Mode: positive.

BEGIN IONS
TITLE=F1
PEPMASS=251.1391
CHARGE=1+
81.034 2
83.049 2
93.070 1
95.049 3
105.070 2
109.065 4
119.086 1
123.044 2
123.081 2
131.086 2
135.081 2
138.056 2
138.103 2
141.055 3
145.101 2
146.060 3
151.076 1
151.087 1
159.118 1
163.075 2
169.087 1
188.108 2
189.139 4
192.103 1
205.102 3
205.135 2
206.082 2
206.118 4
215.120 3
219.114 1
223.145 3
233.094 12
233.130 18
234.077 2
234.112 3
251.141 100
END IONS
Precursor loses NH3 to 234.112, H2O to 233.130, CO to 223.145, CH3NO to 206.118. Fragments with one fitting formula: 169.087 C9H13O3+, 151.087 C8H11N2O+, 151.076 C9H11O2+, 145.101 C11H13+, 141.055 C7H9O3+, 138.056 C7H8NO2+, 135.081 C9H11O+, 131.086 C10H11+, 123.081 C8H11O+, 123.044 C7H7O2+, 119.086 C9H11+, 109.065 C7H9O+, 105.070 C8H9+, 95.049 C6H7O+, 93.070 C7H9+, 83.049 C5H7O+, 81.034 C5H5O+. RT 2.2 min.

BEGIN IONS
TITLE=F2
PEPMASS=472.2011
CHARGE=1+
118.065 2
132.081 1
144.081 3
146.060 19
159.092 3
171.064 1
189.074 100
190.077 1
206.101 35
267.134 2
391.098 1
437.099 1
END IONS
No confident match or formula. RT 2.6 min.

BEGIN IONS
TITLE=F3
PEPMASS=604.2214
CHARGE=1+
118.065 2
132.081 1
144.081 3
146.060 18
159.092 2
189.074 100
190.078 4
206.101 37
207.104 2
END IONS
Unknown. RT 2.6 min.

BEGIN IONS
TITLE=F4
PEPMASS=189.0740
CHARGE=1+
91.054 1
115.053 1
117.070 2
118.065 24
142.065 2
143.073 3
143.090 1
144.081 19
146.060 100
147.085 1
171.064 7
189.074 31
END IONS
No annotation. RT 2.7 min.

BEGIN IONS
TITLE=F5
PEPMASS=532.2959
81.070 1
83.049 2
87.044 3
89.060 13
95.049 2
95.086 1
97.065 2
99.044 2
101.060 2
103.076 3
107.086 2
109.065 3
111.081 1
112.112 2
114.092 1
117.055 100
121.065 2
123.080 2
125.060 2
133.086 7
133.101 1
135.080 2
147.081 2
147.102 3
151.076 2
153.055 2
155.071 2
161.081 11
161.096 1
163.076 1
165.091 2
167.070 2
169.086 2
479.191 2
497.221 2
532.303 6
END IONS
[M+NH4]+ of C22H42O13; a weak lead is COC(=O)COCCOCCOCCOCCOCCOCCOCCOCCOCC(=O)OC or something close to it. Class: Carboxylic acids and derivatives. (p = 0.52). RT 5.7 min.
Fragment ions: m/z 89.060 C4H9O2+ | m/z 117.055 C5H9O3+ | m/z 133.086 C6H13O3+ | m/z 161.081 C7H13O4+ | m/z 532.303 C22H46NO13+ (precursor)
Candidates for C22H42O13 [M+NH4]+, with the chance of each: 42% COC(=O)COCCOCCOCCOCCOCCOCCOCCOCCOCC(=O)OC | 26% O=C(O)CCOCCOCCOCCOCCOCCOCCOCCOCCOCCC(=O)O | 32% something else

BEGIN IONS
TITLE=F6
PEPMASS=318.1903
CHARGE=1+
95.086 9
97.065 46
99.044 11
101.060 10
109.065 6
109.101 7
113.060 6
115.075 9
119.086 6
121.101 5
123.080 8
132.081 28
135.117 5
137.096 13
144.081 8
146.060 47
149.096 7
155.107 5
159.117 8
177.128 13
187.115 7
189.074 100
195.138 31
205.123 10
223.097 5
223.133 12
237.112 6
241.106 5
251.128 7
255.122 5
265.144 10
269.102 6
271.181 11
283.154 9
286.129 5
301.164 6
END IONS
Tentative composition C15H28NO6+. This ion alone may not settle the call. (p = 0.73). RT 6.4 min.
Fragment ions: m/z 95.086 C7H11+ | m/z 97.065 C6H9O+ | m/z 99.044 C5H7O2+ | m/z 101.060 C5H9O2+ | m/z 109.065 C7H9O+ | m/z 109.101 C8H13+ | m/z 113.060 C6H9O2+ | m/z 115.075 C6H11O2+ | m/z 119.086 C9H11+ | m/z 121.101 C9H13+ | m/z 123.080 C8H11O+ | m/z 132.081 C9H10N+ | m/z 135.117 C10H15+ | m/z 137.096 C9H13O+ | m/z 144.081 C10H10N+ | m/z 146.060 C9H8NO+ | m/z 149.096 C10H13O+ | m/z 155.107 C9H15O2+ | m/z 159.117 C12H15+ | m/z 177.128 C12H17O+ | m/z 195.138 C12H19O2+ | m/z 205.123 C13H17O2+ | m/z 223.097 C12H15O4+ (loss of C3H13NO2) | m/z 223.133 C13H19O3+ (loss of C2H9NO3) | m/z 237.112 C13H17O4+ (loss of C2H11NO2) | m/z 241.106 C12H17O5+ (loss of C3H11NO) | m/z 251.128 C14H19O4+ (loss of CH9NO2) | m/z 265.144 C15H21O4+ (loss of 2 H2O + NH3) | m/z 283.154 C15H23O5+ (loss of H2O + NH3)

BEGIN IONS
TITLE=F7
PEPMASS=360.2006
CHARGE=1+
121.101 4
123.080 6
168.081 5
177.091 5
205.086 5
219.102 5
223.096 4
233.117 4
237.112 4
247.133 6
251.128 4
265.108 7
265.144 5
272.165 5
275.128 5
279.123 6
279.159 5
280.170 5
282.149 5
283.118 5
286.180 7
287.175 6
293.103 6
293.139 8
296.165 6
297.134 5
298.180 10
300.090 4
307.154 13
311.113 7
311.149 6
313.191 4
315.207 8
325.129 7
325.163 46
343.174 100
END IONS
Precursor loses NH3 to 343.174, H2O + NH3 to 325.163. Fragments with one fitting formula: 123.080 C8H11O+. Tentative formulas, best first: C21H30NO2S+, score 0.12. RT 6.5 min.

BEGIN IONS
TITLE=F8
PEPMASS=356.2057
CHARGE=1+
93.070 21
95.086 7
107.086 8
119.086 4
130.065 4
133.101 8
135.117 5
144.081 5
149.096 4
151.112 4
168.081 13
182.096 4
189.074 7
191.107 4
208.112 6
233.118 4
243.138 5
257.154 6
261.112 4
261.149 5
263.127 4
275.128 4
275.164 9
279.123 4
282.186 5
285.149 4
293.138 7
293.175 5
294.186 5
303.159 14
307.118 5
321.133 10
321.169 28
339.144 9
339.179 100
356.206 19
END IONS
C18H30NO6+; most likely C18H26O6 as [M+NH4]+. No structure assigned. RT 6.7 min.

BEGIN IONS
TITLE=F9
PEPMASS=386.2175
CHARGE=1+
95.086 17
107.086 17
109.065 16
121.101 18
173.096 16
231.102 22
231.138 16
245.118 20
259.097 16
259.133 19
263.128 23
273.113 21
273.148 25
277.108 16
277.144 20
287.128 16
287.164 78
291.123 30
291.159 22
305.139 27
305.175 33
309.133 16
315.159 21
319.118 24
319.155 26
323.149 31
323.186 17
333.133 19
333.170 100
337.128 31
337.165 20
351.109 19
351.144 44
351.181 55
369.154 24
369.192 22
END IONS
C19H32NO7+; most likely C19H28O7 as [M+NH4]+. No structure assigned. (p = 0.89). RT 6.8 min.
Fragment ions: m/z 95.086 C7H11+ | m/z 107.086 C8H11+ | m/z 109.065 C7H9O+ | m/z 121.101 C9H13+ | m/z 173.096 C12H13O+ | m/z 259.133 C16H19O3+ | m/z 273.113 C16H17O4+ | m/z 273.148 C17H21O3+ | m/z 277.144 C16H21O4+ | m/z 287.128 C17H19O4+ (loss of C2H13NO3) | m/z 287.164 C18H23O3+ (loss of CH9NO4) | m/z 291.123 C16H19O5+ (loss of C3H13NO2) | m/z 291.159 C17H23O4+ (loss of C2H9NO3) | m/z 305.139 C17H21O5+ (loss of C2H11NO2) | m/z 305.175 C18H25O4+ (loss of CH7NO3) | m/z 309.133 C16H21O6+ (loss of C3H11NO) | m/z 315.159 C19H23O4+ (loss of H9NO3) | m/z 319.155 C18H23O5+ (loss of CH9NO2) | m/z 323.149 C17H23O6+ (loss of C2H9NO) | m/z 323.186 C18H27O5+ (loss of CH5NO2) | m/z 333.170 C19H25O5+ (loss of 2 H2O + NH3) | m/z 337.165 C18H25O6+ (loss of CH7NO) | m/z 351.181 C19H27O6+ (loss of H2O + NH3) | m/z 369.192 C19H29O7+ (loss of NH3)

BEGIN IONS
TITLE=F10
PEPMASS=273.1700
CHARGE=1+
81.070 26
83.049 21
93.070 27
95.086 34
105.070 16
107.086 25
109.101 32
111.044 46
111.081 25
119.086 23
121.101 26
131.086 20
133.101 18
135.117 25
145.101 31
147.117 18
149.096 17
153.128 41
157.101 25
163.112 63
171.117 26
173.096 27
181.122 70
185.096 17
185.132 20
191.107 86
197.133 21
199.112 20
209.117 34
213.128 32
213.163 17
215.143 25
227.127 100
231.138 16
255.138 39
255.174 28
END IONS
C14H25O5+; most likely C14H24O5 as [M+H]+. No structure assigned. (p = 0.96). RT 9.3 min.
Fragment ions: m/z 81.070 C6H9+ | m/z 83.049 C5H7O+ | m/z 93.070 C7H9+ | m/z 95.086 C7H11+ | m/z 105.070 C8H9+ | m/z 107.086 C8H11+ | m/z 109.101 C8H13+ | m/z 111.044 C6H7O2+ | m/z 111.081 C7H11O+ | m/z 119.086 C9H11+ | m/z 121.101 C9H13+ | m/z 131.086 C10H11+ | m/z 133.101 C10H13+ | m/z 135.117 C10H15+ | m/z 145.101 C11H13+ | m/z 147.117 C11H15+ | m/z 149.096 C10H13O+ | m/z 153.128 C10H17O+ | m/z 157.101 C12H13+ | m/z 163.112 C11H15O+ | m/z 171.117 C13H15+ | m/z 173.096 C12H13O+ | m/z 181.122 C11H17O2+ (loss of C3H8O3) | m/z 185.096 C13H13O+ (loss of CH12O4) | m/z 191.107 C12H15O2+ (loss of C2H10O3) | m/z 209.117 C12H17O3+ (loss of C2H8O2)

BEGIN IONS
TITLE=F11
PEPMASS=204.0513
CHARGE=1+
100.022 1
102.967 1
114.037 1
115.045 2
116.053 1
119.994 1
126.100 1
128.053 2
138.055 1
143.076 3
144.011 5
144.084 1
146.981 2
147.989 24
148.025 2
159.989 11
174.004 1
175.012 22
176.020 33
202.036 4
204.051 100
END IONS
Tentative composition C8H14NOS2+. (p = 0.56). RT 9.4 min.
Fragment ions: m/z 119.994 C3H6NS2+ (loss of C5H8O) | m/z 128.053 C6H10NS+ (loss of C2H4OS) | m/z 147.989 C4H6NOS2+ (loss of C4H8) | m/z 148.025 C5H10NS2+ (loss of C3H4O) | m/z 159.989 C5H6NOS2+ (loss of C3H8) | m/z 174.004 C6H8NOS2+ (loss of C2H6) | m/z 176.020 C6H10NOS2+ (loss of C2H4) | m/z 204.051 C8H14NOS2+ (precursor)

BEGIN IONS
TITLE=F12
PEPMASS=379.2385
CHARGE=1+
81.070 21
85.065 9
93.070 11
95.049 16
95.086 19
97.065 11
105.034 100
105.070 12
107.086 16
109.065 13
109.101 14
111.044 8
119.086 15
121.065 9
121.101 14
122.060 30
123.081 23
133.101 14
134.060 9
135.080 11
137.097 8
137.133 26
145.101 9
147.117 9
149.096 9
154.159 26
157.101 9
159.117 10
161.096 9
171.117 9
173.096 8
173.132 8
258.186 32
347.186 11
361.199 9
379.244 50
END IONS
Tentative formulas, best first: C24H31N2O2+, score 0.67. If C24H31N2O2+: fragment formulas: 258.186 C17H24NO+, 173.132 C13H17+, 173.096 C12H13O+, 171.117 C13H15+, 161.096 C11H13O+, 159.117 C12H15+, 157.101 C12H13+, 154.159 C10H20N+, 149.096 C10H13O+, 147.117 C11H15+, 145.101 C11H13+, 137.133 C10H17+, 137.097 C9H13O+, 135.080 C9H11O+, 134.060 C8H8NO+, 133.101 C10H13+, 123.081 C8H11O+, 122.060 C7H8NO+, 121.101 C9H13+, 121.065 C8H9O+, 119.086 C9H11+, 111.044 C6H7O2+, 109.101 C8H13+, 109.065 C7H9O+, 107.086 C8H11+, 105.070 C8H9+, 105.034 C7H5O+, 97.065 C6H9O+, 95.086 C7H11+, 95.049 C6H7O+, 93.070 C7H9+, 85.065 C5H9O+, 81.070 C6H9+. RT 9.5 min.

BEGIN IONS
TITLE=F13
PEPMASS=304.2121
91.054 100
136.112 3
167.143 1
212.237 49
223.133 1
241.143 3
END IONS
Composition C15H30NO5+; not identified further. This scan alone may not settle the call. (p = 0.98). RT 9.8 min.
Fragment ions: m/z 91.054 C7H7+

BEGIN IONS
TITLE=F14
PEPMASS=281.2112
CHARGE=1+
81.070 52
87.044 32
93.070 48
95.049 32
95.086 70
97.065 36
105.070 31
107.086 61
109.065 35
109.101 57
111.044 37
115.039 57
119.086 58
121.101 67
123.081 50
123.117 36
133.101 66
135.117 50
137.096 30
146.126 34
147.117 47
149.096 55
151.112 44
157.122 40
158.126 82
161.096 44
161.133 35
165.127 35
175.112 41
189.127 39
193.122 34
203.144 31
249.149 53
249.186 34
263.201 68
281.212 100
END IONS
C17H29O3+; most likely C17H28O3 as [M+H]+. No structure assigned. (p = 0.71). RT 9.9 min.
Fragment ions: m/z 81.070 C6H9+ | m/z 87.044 C4H7O2+ | m/z 93.070 C7H9+ | m/z 95.049 C6H7O+ | m/z 95.086 C7H11+ | m/z 97.065 C6H9O+ | m/z 105.070 C8H9+ | m/z 107.086 C8H11+ | m/z 109.065 C7H9O+ | m/z 109.101 C8H13+ | m/z 111.044 C6H7O2+ | m/z 115.039 C5H7O3+ | m/z 119.086 C9H11+ | m/z 121.101 C9H13+ | m/z 123.081 C8H11O+ | m/z 123.117 C9H15+ | m/z 133.101 C10H13+ | m/z 135.117 C10H15+ | m/z 137.096 C9H13O+ | m/z 147.117 C11H15+ | m/z 149.096 C10H13O+ | m/z 151.112 C10H15O+ | m/z 157.122 C9H17O2+ | m/z 161.133 C12H17+ | m/z 165.127 C11H17O+ | m/z 193.122 C12H17O2+ (loss of C5H12O) | m/z 203.144 C14H19O+ (loss of C3H10O2) | m/z 249.186 C16H25O2+ (loss of CH4O) | m/z 263.201 C17H27O2+ (loss of H2O) | m/z 281.212 C17H29O3+ (precursor)

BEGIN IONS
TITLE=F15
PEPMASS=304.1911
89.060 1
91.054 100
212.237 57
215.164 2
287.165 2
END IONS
Tentative composition C18H26NO3+. (p = 0.90). RT 10.0 min.
Fragment ions: m/z 91.054 C7H7+

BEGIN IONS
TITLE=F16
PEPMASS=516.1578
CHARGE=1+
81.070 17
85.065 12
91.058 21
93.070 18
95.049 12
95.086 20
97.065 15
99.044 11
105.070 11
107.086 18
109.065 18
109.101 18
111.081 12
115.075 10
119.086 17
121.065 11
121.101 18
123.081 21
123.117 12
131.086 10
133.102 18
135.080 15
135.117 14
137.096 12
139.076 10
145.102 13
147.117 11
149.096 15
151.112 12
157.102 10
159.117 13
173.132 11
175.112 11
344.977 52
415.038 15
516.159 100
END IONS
Fragments with one fitting formula: 159.117 C12H15+, 157.102 C12H13+, 151.112 C10H15O+, 149.096 C10H13O+, 147.117 C11H15+, 145.102 C11H13+, 139.076 C8H11O2+, 137.096 C9H13O+, 135.117 C10H15+, 135.080 C9H11O+, 133.102 C10H13+, 131.086 C10H11+, 123.117 C9H15+, 123.081 C8H11O+, 121.101 C9H13+, 121.065 C8H9O+, 119.086 C9H11+, 115.075 C6H11O2+, 111.081 C7H11O+, 109.101 C8H13+, 109.065 C7H9O+, 107.086 C8H11+, 105.070 C8H9+, 99.044 C5H7O2+, 97.065 C6H9O+, 95.086 C7H11+, 95.049 C6H7O+, 93.070 C7H9+, 85.065 C5H9O+, 81.070 C6H9+. RT 10.2 min.

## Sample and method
Source given for the study: environmental samples
Acquired on: Q Exactive
Study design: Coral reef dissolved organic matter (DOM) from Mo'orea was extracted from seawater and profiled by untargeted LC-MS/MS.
Method: Q Exactive LC-MS/MS, PPL extract
Material: seawater DOM (PPL extract)
Setting: coral reef, Mo'orea
Study: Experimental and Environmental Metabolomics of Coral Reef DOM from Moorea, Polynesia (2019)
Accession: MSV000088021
